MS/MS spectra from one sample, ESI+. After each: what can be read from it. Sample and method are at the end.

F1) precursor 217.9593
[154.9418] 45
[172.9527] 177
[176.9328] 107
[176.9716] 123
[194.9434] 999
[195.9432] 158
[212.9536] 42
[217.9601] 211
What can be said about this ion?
Reads as inorganic or metal-containing ion. RT 898 s.

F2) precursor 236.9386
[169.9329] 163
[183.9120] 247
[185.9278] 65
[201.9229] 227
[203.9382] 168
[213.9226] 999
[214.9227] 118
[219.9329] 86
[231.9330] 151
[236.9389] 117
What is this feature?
Reads as inorganic or metal-containing ion. RT 898 s.

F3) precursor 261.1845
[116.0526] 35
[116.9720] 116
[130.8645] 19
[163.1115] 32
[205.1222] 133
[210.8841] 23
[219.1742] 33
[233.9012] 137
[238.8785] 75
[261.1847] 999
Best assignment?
Tentative composition C17H25O2+. This scan alone may not settle the call. RT 900 s.

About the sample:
Instrument: Q Exactive
Method: positive mode
Run type: blank
Title: Marine DOM Hawaii K-Bay Survey
Tags: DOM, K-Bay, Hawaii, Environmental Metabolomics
